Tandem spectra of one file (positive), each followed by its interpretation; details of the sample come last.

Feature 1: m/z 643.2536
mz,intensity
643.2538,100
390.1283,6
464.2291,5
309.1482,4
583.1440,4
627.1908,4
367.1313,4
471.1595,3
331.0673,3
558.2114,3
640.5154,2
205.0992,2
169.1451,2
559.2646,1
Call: The ion is C28H44NaO15+. This scan alone may not settle the call. It comes off at 118 s.

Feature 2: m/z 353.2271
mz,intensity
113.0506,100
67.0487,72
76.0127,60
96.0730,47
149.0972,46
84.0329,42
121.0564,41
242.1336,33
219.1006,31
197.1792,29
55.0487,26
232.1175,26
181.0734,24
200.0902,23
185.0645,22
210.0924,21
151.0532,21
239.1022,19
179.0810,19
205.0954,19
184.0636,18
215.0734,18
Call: Best ion formula, uncertain: C18H34NaO5+. This scan alone may not settle the call. Much of the strong signal is not assigned to this ion. It comes off at 113 s.

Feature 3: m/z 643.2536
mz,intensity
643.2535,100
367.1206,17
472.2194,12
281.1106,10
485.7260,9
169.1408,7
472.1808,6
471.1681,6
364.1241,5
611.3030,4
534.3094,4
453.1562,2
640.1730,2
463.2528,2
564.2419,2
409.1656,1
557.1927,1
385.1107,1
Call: The ion is C28H44NaO15+. This scan alone may not settle the call. It comes off at 118 s.

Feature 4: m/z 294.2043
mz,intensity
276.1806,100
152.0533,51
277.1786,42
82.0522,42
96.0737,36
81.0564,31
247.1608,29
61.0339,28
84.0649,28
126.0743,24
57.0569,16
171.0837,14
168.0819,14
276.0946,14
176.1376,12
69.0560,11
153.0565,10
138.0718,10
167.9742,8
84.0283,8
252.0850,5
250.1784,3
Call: Best ion formula, uncertain: C17H28NO3+. This scan alone may not settle the call. It comes off at 105 s.

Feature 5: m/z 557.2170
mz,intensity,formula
557.2147,100,precursor
367.1193,13,
385.1345,12,C14H25O12+
471.1621,12,
484.2702,11,
227.0658,10,C12H12NaO3+
509.3222,10,
97.0881,9,
396.1797,8,
299.0950,7,C10H19O10+
523.3791,7,
83.0791,7,
134.0714,6,
411.2106,6,
499.1077,6,
540.2963,6,
291.1396,5,
160.9992,5,
293.1906,5,C21H25O+
512.3033,5,
514.2213,5,
150.0414,4,
Call: Likely CC(O)CC(=O)OC(C)CC(=O)OC(C)CC(=O)OC(C)CC(=O)OC(C)CC(=O)OC(C)CC(=O)O (C24H38O13, [M+Na]+). Class: Carboxylic acids and derivatives. This scan alone may not settle the call. Confidence 0.75. It comes off at 112 s.
Candidates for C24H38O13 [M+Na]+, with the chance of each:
75% CC(O)CC(=O)OC(C)CC(=O)OC(C)CC(=O)OC(C)CC(=O)OC(C)CC(=O)OC(C)CC(=O)O
25% not listed

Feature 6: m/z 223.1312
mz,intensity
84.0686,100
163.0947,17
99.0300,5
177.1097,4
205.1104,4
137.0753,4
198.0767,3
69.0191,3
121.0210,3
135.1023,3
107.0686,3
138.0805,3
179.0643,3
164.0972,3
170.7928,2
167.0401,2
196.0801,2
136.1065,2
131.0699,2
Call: Best ion formula, uncertain: C11H20NaO3+. This ion alone may not settle the call. Much of the strong signal is not assigned to this ion. It comes off at 99 s.

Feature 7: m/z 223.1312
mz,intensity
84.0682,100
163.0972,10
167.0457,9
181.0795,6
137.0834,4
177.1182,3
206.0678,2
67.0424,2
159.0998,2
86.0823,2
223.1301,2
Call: Best ion formula, uncertain: C11H20NaO3+. This ion alone may not settle the call. Much of the strong signal is not assigned to this ion. It comes off at 99 s.

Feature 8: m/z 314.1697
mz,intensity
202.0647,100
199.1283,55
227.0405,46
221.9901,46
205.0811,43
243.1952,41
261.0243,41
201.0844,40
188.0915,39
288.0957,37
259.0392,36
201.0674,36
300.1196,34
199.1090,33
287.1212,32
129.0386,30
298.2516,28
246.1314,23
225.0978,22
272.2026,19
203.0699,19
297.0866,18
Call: Best ion formula, uncertain: C17H25NNaO3+. This ion alone may not settle the call. It comes off at 105 s.

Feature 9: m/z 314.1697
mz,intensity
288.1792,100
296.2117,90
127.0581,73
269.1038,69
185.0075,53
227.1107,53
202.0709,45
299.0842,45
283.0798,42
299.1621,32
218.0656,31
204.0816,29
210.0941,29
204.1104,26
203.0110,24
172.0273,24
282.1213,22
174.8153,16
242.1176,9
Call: Best ion formula, uncertain: C17H25NNaO3+. This ion alone may not settle the call. It comes off at 98 s.

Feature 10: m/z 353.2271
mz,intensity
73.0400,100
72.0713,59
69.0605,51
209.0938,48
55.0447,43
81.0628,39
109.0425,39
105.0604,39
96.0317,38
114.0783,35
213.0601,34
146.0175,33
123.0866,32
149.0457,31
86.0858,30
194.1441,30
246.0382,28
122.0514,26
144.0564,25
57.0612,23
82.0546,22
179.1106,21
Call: Best ion formula, uncertain: C18H34NaO5+. This scan alone may not settle the call. Much of the strong signal is not assigned to this ion. It comes off at 115 s.

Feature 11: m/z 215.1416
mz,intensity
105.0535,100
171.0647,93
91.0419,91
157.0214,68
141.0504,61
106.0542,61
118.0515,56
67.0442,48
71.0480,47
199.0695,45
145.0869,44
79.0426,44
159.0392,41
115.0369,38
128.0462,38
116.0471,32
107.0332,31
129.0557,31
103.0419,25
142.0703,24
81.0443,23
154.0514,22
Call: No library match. Formula: undetermined. It comes off at 97 s.

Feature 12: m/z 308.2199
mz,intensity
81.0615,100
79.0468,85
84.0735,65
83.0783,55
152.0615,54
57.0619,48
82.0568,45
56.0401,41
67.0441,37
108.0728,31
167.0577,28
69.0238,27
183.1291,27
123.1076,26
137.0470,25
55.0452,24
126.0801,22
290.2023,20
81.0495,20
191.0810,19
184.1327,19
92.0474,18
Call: Best ion formula, uncertain: C18H30NO3+. This scan alone may not settle the call. Much of the strong signal is not assigned to this ion. It comes off at 113 s.

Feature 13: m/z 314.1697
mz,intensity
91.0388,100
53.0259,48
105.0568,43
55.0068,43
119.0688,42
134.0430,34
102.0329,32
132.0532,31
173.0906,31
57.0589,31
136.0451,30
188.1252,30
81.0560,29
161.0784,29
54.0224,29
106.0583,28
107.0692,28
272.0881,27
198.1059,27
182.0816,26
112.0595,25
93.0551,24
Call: Best ion formula, uncertain: C17H25NNaO3+. This ion alone may not settle the call. Much of the strong signal is not assigned to this ion. It comes off at 105 s.

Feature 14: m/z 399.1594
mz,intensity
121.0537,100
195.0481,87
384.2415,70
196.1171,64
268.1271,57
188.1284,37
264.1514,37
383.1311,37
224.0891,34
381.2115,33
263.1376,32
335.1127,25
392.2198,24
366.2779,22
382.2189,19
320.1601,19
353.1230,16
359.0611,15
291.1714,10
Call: The ion is C17H28NaO9+. This scan alone may not settle the call. It comes off at 109 s.

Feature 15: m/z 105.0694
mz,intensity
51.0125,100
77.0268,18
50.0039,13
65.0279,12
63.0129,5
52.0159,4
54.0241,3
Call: Best ion formula, uncertain: C8H9+. This scan alone may not settle the call. Much of the strong signal is not assigned to this ion. It comes off at 99 s.

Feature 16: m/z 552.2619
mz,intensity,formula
535.2262,100,
155.0573,37,
552.2594,32,precursor
536.2269,30,
259.1060,28,
449.1912,27,
431.1773,25,
345.1419,25,
69.0245,25,
173.0688,17,
363.1531,15,
450.1924,14,C19H32NO11+
241.0872,11,
346.1416,11,
517.2148,10,
191.0731,9,
277.1193,9,C19H17O2+
346.1577,8,
432.1792,7,
271.1251,6,
131.1156,5,
327.1356,4,
Call: The ion is C24H42NO13+. This scan alone may not settle the call. Confidence 0.92. It comes off at 110 s.

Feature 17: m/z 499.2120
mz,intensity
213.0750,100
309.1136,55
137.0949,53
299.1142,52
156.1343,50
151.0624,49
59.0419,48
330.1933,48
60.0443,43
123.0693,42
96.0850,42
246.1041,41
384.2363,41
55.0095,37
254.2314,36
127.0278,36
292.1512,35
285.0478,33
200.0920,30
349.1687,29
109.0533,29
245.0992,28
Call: The ion is C22H36NaO11+. This scan alone may not settle the call. Much of the strong signal is not assigned to this ion. It comes off at 115 s.

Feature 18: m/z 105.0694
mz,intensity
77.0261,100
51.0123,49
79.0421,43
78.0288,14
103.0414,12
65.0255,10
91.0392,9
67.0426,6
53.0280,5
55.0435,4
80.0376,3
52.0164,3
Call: Best ion formula, uncertain: C8H9+. This scan alone may not settle the call. Much of the strong signal is not assigned to this ion. It comes off at 99 s.

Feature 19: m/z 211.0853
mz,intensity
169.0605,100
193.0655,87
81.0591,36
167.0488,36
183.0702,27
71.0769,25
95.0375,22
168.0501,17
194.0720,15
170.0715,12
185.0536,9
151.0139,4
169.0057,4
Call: Best ion formula, uncertain: C13H11N2O+. This scan alone may not settle the call. It comes off at 118 s.

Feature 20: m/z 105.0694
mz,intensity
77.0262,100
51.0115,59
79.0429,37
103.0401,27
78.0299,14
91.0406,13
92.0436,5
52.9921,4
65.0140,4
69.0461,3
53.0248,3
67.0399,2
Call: Best ion formula, uncertain: C8H9+. This scan alone may not settle the call. Much of the strong signal is not assigned to this ion. It comes off at 97 s.

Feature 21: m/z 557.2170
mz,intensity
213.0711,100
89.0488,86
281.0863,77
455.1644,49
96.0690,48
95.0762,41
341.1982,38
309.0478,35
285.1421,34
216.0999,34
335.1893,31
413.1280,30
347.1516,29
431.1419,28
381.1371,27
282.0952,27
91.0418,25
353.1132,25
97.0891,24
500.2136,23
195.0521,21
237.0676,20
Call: The ion is C24H38NaO13+. This scan alone may not settle the call. It comes off at 112 s.

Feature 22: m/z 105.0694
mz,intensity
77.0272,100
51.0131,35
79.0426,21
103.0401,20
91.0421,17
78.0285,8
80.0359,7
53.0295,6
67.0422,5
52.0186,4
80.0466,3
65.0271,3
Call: Best ion formula, uncertain: C8H9+. This scan alone may not settle the call. Much of the strong signal is not assigned to this ion. It comes off at 101 s.

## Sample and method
Source: Antarctic bacteria
MS platform: Agilent QTOF
Treatment: sodium nitroprusside (SNP)
Medium: IMA
Dataset: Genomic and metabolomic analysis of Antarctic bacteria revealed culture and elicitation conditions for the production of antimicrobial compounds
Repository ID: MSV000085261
